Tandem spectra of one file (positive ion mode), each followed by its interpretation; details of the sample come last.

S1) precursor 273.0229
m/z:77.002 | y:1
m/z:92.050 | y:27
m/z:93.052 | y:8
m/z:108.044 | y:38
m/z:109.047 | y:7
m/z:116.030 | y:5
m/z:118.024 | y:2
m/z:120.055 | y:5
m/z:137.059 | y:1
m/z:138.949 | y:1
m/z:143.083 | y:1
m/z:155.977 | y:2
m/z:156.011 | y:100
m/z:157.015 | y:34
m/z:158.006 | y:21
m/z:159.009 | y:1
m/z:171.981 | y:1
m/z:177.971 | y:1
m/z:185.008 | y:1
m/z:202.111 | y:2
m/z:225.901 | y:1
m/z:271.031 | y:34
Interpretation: Tentative composition C9H14NaO4S2+. Another ion of the same compound would help confirm this. Some main peaks are unassigned, so the spectrum may be mixed. Elutes at 2.7 min.

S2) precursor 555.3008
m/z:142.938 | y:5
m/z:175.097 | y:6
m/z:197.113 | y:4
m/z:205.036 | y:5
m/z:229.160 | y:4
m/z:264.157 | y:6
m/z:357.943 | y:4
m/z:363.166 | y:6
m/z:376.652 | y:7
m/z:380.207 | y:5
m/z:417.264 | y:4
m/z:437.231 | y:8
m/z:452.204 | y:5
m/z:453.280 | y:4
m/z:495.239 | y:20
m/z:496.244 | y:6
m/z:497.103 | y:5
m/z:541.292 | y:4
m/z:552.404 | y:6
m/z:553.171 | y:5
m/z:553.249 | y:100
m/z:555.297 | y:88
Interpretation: Tentative composition C23H48NaO13+. Another ion of the same compound would help confirm this. Elutes at 3.0 min.

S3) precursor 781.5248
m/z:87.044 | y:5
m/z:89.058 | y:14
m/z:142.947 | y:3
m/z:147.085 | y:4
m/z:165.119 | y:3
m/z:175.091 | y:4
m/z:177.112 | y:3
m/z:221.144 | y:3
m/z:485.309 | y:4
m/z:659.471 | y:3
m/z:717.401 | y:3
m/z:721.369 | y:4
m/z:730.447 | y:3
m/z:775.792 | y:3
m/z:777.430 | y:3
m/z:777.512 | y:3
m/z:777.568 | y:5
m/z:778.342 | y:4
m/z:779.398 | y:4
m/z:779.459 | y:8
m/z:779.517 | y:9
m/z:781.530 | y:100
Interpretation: Tentative composition C38H78NaO14+. Another ion of the same compound would help confirm this. Elutes at 6.6 min.

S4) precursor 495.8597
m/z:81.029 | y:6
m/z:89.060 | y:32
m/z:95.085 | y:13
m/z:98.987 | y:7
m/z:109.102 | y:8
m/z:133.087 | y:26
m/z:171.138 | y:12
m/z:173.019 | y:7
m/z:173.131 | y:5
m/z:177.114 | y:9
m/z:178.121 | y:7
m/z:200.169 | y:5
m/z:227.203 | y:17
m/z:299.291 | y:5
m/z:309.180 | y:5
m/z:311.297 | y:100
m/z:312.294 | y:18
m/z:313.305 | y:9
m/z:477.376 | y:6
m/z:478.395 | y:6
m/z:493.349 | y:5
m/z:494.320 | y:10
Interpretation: By mass alone: 133.087 C6H13O3+, 109.102 C8H13+, 95.085 C7H11+, 89.060 C4H9O2+. Formula: undetermined. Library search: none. Elutes at 7.9 min.

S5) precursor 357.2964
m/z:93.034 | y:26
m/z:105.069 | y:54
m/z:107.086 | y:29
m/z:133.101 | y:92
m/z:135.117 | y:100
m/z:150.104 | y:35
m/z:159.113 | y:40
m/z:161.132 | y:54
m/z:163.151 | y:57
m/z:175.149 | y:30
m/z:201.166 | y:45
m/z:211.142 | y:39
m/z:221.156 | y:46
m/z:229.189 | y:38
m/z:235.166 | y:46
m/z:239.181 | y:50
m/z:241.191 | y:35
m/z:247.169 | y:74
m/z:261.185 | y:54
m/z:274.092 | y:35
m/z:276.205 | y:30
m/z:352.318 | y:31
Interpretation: By mass alone: 135.117 C10H15+, 133.101 C10H13+, 107.086 C8H11+, 105.069 C8H9+, 93.034 C6H5O+. Formula: undetermined. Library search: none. Elutes at 8.2 min.

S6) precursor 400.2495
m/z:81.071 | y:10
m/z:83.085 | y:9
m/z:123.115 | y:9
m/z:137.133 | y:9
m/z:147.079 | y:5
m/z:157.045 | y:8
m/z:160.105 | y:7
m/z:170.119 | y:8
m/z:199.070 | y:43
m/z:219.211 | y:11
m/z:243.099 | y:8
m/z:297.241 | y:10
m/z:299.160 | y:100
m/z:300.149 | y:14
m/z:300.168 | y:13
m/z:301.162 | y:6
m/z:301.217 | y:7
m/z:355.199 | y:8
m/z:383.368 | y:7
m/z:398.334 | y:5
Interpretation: By mass alone: 137.133 C10H17+, 83.085 C6H11+. Formula: undetermined. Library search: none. Elutes at 9.4 min.

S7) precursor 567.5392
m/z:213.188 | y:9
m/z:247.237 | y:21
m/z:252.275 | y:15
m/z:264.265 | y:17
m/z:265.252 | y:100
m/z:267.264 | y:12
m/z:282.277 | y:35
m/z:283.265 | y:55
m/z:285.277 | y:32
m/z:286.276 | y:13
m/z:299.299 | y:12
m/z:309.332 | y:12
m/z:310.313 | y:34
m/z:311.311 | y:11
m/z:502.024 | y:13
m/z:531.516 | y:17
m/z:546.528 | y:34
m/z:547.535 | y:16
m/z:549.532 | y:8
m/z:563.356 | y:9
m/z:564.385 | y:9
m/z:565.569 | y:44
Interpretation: Neutral losses: 2 H2O to 531.516. Formula: undetermined. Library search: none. Elutes at 10.0 min.

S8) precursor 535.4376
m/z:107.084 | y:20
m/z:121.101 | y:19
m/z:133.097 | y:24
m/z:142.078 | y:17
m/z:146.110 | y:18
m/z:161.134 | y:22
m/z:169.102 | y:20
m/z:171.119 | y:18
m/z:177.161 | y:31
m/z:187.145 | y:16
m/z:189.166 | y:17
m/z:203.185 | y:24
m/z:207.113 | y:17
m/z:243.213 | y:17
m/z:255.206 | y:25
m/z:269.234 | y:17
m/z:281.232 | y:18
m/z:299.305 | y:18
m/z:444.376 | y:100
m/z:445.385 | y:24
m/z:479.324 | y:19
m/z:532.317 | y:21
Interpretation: Neutral losses: C3H9NO2 to 444.376. By mass alone: 169.102 C13H13+, 133.097 C5H13N2O2+, 121.101 C9H13+, 107.084 C8H11+. Formula: undetermined. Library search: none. Elutes at 10.2 min.

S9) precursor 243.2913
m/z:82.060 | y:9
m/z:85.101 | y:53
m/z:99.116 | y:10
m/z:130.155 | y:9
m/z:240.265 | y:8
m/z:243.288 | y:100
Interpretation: Formula: undetermined. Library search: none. Elutes at 10.4 min.

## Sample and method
Organism or sample type: Homo sapiens
Mass spectrometer: maXis impact HD
This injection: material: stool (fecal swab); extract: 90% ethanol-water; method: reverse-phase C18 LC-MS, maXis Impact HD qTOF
Project: American Gut Phase 1 - Metabolomics
Keywords: human, stool, fecal, metabolome
